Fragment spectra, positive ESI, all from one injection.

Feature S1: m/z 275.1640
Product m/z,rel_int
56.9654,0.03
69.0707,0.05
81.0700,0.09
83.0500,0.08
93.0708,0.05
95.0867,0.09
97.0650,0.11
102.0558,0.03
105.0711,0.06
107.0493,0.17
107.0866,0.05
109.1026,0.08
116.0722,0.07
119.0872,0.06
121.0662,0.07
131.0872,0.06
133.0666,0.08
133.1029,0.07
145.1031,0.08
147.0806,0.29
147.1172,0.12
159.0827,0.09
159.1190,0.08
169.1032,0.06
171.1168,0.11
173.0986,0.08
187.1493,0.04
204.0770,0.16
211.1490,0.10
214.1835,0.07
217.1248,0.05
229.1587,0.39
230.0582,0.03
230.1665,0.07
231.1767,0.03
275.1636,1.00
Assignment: Tentatively Podocarpic acid, CC1(C(=O)O)CCCC2(C)c3cc(O)ccc3CCC12 (C17H22O3, [M+H]+). Retention time: 2.9 min.
Peaks: 275.1636 precursor | 230.1665 C16H22O+• | 229.1587 C16H21O+ | 211.1490 C16H19+ | 204.0770 C12H12O3+• | 187.1493 C14H19+ | 171.1168 C13H15+ | 147.1172 C11H15+ | 147.0806 C10H11O+ | 107.0866 C8H11+ | 107.0493 C7H7O+ | 97.0650 C6H9O+ | 95.0867 C7H11+ | 93.0708 C7H9+ | 83.0500 C5H7O+ | 81.0700 C6H9+ | 69.0707 C5H9+
Structure candidates for C17H22O3 [M+H]+, most likely first: Podocarpic acid, CC1(C(=O)O)CCCC2(C)c3cc(O)ccc3CCC12, p=0.53 | 13-Hydroxy-8,11,13-podocarpatrien-18-oic acid, CC1(C(=O)O)CCCC2(C)c3ccc(O)cc3CCC12, p=0.16 | not listed, p=0.31

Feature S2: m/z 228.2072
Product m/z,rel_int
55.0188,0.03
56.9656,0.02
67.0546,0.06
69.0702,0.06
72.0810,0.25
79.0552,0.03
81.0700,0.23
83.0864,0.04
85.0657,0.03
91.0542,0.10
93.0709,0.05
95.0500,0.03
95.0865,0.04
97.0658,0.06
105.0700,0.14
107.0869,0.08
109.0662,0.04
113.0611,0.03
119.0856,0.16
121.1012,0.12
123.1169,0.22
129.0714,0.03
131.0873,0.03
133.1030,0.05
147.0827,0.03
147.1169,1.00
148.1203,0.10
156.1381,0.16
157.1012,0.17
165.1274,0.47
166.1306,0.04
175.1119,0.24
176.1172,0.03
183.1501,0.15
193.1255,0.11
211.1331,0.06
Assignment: Ion formula probably C12H26N3O+. The call may need more than this one scan. Retention time: 2.9 min.

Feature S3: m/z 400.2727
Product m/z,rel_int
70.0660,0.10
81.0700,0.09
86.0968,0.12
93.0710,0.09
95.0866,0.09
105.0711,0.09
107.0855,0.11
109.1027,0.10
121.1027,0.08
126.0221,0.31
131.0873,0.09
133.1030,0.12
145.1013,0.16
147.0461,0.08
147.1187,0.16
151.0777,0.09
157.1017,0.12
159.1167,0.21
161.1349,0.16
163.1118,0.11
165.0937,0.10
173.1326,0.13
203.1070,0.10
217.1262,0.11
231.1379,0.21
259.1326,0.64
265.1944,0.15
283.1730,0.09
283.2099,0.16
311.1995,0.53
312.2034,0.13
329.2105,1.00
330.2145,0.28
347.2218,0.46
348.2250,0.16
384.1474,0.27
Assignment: Low-mass fragments fit 173.1326 C13H17+, 159.1167 C12H15+, 157.1017 C12H13+, 145.1013 C11H13+, 107.0855 C8H11+, 95.0866 C7H11+, 93.0710 C7H9+, 86.0968 C5H12N+, 81.0700 C6H9+, 70.0660 C4H8N+. Retention time: 3.0 min.

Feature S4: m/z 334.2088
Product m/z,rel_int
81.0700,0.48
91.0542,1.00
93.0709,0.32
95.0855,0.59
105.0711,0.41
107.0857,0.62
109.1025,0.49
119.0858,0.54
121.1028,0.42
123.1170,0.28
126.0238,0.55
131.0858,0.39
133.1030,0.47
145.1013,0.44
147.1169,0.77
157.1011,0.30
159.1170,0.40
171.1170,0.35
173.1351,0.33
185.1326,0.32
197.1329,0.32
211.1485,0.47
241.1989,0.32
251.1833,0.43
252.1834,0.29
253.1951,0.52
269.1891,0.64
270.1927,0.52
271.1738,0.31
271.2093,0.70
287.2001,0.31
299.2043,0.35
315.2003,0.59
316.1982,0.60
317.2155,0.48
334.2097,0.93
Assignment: Mass differences fit H2O to 316.1982, CH2O2 + H2O to 270.1927. Low-mass fragments fit 147.1169 C11H15+, 131.0858 C10H11+, 123.1170 C9H15+, 119.0858 C9H11+, 107.0857 C8H11+, 95.0855 C7H11+, 93.0709 C7H9+, 91.0542 C7H7+, 81.0700 C6H9+. Often a marker: 91.0542 (benzyl or tropylium); isomers are possible. Retention time: 2.9 min.

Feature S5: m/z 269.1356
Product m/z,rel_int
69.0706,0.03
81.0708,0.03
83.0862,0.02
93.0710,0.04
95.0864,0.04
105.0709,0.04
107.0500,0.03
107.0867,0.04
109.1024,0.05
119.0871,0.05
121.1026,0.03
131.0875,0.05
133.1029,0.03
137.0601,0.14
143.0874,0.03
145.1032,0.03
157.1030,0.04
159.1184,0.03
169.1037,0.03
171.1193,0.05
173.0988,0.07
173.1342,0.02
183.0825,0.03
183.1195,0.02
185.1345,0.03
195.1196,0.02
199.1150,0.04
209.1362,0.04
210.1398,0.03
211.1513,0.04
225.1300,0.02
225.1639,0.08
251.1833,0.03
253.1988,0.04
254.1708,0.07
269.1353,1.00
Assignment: The ion is C12H22NaO5+. A better scan would help confirm this. Retention time: 2.9 min.

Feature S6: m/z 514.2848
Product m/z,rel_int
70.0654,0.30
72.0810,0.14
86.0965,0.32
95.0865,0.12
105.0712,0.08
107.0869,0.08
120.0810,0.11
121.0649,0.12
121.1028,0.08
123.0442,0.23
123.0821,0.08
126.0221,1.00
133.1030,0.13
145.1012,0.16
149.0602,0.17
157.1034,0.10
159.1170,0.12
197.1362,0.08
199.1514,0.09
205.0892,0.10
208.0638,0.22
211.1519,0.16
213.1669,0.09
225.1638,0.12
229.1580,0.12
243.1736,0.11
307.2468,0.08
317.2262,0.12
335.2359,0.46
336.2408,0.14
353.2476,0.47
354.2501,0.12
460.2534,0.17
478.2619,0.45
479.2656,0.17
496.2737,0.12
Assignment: [M+H]+ of C26H43NO7S; probably CC(CCC(=O)NCCS(=O)(=O)O)C1CCC2C3C(O)CC4CC(=O)CCC4(C)C3CC(O)C12C or a near isomer. Retention time: 3.0 min.
Peaks: 496.2737 C26H42NO6S+ | 478.2619 C26H40NO5S+ | 460.2534 C26H38NO4S+ | 353.2476 C24H33O2+ | 335.2359 C24H31O+ | 317.2262 C24H29+ | 243.1736 C17H23O+ | 229.1580 C16H21O+ | 225.1638 C17H21+ | 213.1669 C13H25S+ | 211.1519 C13H23S+ | 208.0638 C7H14NO4S+ | 205.0892 C9H17O3S+ | 199.1514 C12H23S+ | 197.1362 C12H21S+ | 159.1170 C12H15+ | 149.0602 C9H9O2+ | 145.1012 C11H13+ | 126.0221 C2H8NO3S+ | 123.0442 C7H7O2+ | 121.0649 C8H9O+ | 120.0810 C8H10N+ | 95.0865 C7H11+ | 86.0965 C5H12N+ | 72.0810 C4H10N+ | 70.0654 C4H8N+

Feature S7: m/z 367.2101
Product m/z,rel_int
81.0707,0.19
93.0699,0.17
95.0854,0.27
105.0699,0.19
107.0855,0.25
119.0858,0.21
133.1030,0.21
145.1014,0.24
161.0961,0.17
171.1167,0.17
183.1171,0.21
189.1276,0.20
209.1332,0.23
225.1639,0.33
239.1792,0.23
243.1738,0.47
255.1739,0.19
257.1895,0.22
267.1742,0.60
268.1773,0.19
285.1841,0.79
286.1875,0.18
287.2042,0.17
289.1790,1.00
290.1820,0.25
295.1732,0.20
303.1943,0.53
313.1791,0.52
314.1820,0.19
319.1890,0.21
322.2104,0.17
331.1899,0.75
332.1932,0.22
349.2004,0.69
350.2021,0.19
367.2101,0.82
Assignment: Mass differences fit H2O to 349.2004, 2 H2O to 331.1899, 3 H2O to 313.1791, CH2O2 + H2O to 303.1943. Low-mass fragments fit 171.1167 C13H15+, 145.1014 C11H13+, 119.0858 C9H11+, 107.0855 C8H11+, 105.0699 C8H9+, 95.0854 C7H11+, 93.0699 C7H9+, 81.0707 C6H9+. Retention time: 2.9 min.

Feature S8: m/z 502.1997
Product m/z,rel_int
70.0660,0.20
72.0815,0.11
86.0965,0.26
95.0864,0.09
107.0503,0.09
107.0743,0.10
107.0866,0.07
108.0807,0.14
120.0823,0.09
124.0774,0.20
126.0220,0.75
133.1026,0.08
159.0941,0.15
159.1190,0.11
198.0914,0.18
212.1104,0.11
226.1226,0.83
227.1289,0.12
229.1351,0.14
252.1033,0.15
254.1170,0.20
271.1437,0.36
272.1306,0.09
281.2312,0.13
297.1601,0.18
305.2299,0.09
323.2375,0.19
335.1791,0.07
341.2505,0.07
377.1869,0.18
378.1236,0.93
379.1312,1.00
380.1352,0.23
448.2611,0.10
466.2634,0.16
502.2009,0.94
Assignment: Low-mass fragments fit 108.0807 C7H10N+, 107.0866 C8H11+, 107.0503 C7H7O+, 95.0864 C7H11+, 86.0965 C5H12N+, 72.0815 C4H10N+, 70.0660 C4H8N+. Often a marker: 86.0965 (leucine or isoleucine immonium), 70.0660 (proline immonium); isomers are possible. Candidate ion formulas, none certain: C25H32N3O6S+ (score 0.09, explains 89%). Retention time: 2.9 min.

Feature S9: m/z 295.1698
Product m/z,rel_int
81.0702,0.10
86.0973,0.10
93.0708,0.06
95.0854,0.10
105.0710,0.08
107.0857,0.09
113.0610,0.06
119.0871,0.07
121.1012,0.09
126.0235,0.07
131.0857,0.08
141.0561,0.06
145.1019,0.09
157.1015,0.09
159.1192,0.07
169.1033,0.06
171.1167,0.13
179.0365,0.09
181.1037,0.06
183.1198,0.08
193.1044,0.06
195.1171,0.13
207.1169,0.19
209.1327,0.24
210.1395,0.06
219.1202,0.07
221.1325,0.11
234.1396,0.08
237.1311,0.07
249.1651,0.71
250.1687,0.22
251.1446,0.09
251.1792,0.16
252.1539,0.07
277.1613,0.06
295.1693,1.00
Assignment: Mass differences fit CO2 to 251.1792, CH2O2 to 249.1651. Low-mass fragments fit 171.1167 C13H15+, 157.1015 C12H13+, 145.1019 C11H13+, 131.0857 C10H11+, 121.1012 C9H13+, 107.0857 C8H11+, 105.0710 C8H9+, 95.0854 C7H11+, 93.0708 C7H9+, 86.0973 C5H12N+, 81.0702 C6H9+. Retention time: 2.9 min.

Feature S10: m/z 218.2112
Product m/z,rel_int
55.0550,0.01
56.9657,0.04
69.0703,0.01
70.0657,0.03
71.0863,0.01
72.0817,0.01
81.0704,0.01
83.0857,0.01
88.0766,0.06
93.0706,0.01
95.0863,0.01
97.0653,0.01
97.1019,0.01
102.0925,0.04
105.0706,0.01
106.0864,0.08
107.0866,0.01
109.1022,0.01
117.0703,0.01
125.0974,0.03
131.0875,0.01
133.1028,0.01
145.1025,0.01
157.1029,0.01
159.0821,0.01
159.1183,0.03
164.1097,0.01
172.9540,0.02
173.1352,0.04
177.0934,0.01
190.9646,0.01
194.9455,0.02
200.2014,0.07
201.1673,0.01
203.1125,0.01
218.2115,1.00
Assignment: Likely formula C12H27NO2 ([M+H]+, ion C12H28NO2+). Retention time: 2.9 min.
Peaks: 218.2115 precursor | 200.2014 C12H26NO+ | 109.1022 C8H13+ | 107.0866 C8H11+ | 106.0864 C4H12NO2+ | 102.0925 C5H12NO+ | 97.1019 C7H13+ | 97.0653 C6H9O+ | 95.0863 C7H11+ | 93.0706 C7H9+ | 88.0766 C4H10NO+ | 83.0857 C6H11+ | 81.0704 C6H9+ | 72.0817 C4H10N+ | 71.0863 C5H11+ | 70.0657 C4H8N+ | 69.0703 C5H9+ | 55.0550 C4H7+
Structure candidates, most likely first: 2-[2-hydroxyethyl(octyl)amino]ethanol, CCCCCCCCN(CCO)CCO as [M+H]+, p=0.39 | Dodecanoic acid, CCCCCCCCCCCC(=O)O as [M+NH4]+, p=0.15 | not listed, p=0.46

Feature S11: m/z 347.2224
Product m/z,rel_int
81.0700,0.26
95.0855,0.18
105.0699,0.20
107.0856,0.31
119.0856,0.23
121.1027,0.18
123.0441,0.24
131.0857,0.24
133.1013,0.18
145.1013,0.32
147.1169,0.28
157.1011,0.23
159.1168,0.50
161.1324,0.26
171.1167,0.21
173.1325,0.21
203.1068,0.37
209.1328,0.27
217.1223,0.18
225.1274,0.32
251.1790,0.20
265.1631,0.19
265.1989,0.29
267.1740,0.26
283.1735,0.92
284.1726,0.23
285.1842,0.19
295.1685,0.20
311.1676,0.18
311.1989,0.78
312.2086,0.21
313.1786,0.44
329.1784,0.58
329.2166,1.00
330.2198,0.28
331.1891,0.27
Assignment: Likely formula C21H30O4 ([M+H]+, ion C21H31O4+). Retention time: 2.9 min.
Peaks: 331.1891 C20H27O4+ | 313.1786 C20H25O3+ | 312.2086 C21H28O2+• | 311.1989 C21H27O2+ | 295.1685 C20H23O2+ | 285.1842 C19H25O2+ | 267.1740 C19H23O+ | 251.1790 C19H23+ | 217.1223 C14H17O2+ | 203.1068 C13H15O2+ | 173.1325 C13H17+ | 171.1167 C13H15+ | 161.1324 C12H17+ | 159.1168 C12H15+ | 157.1011 C12H13+ | 147.1169 C11H15+ | 145.1013 C11H13+ | 133.1013 C10H13+ | 131.0857 C10H11+ | 123.0441 C7H7O2+ | 119.0856 C9H11+ | 107.0856 C8H11+ | 105.0699 C8H9+ | 95.0855 C7H11+ | 81.0700 C6H9+

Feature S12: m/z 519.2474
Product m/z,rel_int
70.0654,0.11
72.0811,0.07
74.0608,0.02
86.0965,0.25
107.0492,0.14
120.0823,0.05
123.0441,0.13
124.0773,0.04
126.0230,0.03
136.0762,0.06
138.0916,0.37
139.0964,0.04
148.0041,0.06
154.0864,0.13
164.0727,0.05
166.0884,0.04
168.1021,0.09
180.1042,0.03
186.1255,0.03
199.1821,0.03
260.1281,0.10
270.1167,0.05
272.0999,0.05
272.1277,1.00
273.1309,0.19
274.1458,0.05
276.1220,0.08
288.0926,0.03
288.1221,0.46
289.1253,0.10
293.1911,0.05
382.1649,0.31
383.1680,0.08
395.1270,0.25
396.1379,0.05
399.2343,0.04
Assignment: Ion formula probably C30H35N2O6+. Retention time: 2.9 min.
Peaks: 382.1649 C22H24NO5+ | 293.1911 C21H25O+ | 288.1221 C16H18NO4+ | 276.1220 C15H18NO4+ | 272.1277 C16H18NO3+ | 260.1281 C15H18NO3+ | 168.1021 C9H14NO2+ | 154.0864 C8H12NO2+ | 138.0916 C8H12NO+ | 136.0762 C8H10NO+ | 123.0441 C7H7O2+ | 107.0492 C7H7O+ | 86.0965 C5H12N+ | 72.0811 C4H10N+ | 70.0654 C4H8N+

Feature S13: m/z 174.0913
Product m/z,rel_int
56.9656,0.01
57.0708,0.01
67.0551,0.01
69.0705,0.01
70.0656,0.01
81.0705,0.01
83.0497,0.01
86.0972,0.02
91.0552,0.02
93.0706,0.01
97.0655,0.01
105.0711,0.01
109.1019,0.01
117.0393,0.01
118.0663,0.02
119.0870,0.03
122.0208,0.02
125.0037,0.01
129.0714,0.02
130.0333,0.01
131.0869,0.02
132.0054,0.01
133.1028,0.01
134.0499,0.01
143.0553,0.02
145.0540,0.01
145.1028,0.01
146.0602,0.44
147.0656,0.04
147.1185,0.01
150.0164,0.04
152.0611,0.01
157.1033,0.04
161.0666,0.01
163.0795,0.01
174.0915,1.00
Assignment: The ion is C11H12NO+. A better scan would help confirm this. Retention time: 2.9 min.
Peaks: 174.0915 precursor | 146.0602 C9H8NO+ | 91.0552 C7H7+

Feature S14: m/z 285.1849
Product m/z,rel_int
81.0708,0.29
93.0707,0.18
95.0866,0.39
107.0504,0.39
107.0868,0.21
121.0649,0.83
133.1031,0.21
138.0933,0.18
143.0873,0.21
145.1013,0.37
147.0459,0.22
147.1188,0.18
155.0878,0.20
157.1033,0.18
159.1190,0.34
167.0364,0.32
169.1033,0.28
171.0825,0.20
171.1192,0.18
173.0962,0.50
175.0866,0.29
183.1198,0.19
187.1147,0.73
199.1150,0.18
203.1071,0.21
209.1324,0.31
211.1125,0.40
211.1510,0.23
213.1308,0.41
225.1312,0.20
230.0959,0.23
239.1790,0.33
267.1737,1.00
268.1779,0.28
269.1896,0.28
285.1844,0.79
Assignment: The ion is C19H25O2+. Retention time: 2.8 min.

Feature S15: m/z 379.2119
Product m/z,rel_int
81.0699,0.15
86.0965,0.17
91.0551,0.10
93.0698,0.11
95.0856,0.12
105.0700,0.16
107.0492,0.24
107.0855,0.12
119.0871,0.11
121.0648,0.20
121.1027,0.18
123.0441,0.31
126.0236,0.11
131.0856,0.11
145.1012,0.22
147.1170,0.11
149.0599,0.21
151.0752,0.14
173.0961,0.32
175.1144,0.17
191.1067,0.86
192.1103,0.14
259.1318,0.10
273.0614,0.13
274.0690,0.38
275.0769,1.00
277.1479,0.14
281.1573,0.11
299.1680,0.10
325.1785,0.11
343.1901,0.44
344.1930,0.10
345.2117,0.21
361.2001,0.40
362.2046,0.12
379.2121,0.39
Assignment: Mass differences fit H2O to 361.2001, 2 H2O to 343.1901. Low-mass fragments fit 147.1170 C11H15+, 145.1012 C11H13+, 131.0856 C10H11+, 107.0855 C8H11+, 105.0700 C8H9+, 95.0856 C7H11+, 93.0698 C7H9+, 91.0551 C7H7+, 86.0965 C5H12N+, 81.0699 C6H9+. Often a marker: 86.0965 (leucine or isoleucine immonium); isomers are possible. Retention time: 3.0 min.

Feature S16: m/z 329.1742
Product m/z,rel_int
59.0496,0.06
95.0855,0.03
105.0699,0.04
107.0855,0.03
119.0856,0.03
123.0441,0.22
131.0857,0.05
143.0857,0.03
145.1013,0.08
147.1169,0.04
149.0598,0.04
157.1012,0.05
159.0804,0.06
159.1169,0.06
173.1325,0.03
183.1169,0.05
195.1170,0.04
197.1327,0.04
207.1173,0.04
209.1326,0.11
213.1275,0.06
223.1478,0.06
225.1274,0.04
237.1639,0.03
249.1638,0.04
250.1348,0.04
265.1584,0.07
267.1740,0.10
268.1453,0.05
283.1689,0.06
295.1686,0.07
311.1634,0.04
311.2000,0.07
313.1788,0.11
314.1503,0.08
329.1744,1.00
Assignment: Ion formula probably C20H25O4+. A better scan would help confirm this. Retention time: 2.9 min.
Peaks: 329.1744 precursor | 314.1503 C19H22O4+• | 311.1634 C20H23O3+ | 283.1689 C19H23O2+ | 268.1453 C18H20O2+• | 267.1740 C19H23O+ | 265.1584 C19H21O+ | 250.1348 C18H18O+• | 249.1638 C19H21+ | 237.1639 C18H21+ | 225.1274 C16H17O+ | 223.1478 C17H19+ | 213.1275 C15H17O+ | 209.1326 C16H17+ | 207.1173 C16H15+ | 197.1327 C15H17+ | 195.1170 C15H15+ | 183.1169 C14H15+ | 173.1325 C13H17+ | 159.1169 C12H15+ | 159.0804 C11H11O+ | 157.1012 C12H13+ | 149.0598 C9H9O2+ | 147.1169 C11H15+ | 145.1013 C11H13+ | 143.0857 C11H11+ | 131.0857 C10H11+ | 123.0441 C7H7O2+ | 119.0856 C9H11+ | 107.0855 C8H11+ | 105.0699 C8H9+ | 95.0855 C7H11+ | 59.0496 C3H7O+

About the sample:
Sample origin: Mus musculus
Instrument: Q-Exactive
Preparation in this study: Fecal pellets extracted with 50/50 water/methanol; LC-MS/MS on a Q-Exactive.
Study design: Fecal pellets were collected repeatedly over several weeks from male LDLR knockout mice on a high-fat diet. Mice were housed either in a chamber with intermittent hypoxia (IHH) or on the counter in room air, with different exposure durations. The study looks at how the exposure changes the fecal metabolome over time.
Sample: setting: In chamber; cage: 2; treatment: intermittent hypoxia (IHH); material: feces; medium: high-fat diet; time: collection 6; extract: 50/50 water/methanol; latitude and longitude as deposited: 32.84 N, 117.26 W; genotype: LDLR knockout; dose: 8 weeks
Project: Mouse Fecal Metabolites
Tags: Mouse, Fecal, Feces
Accession: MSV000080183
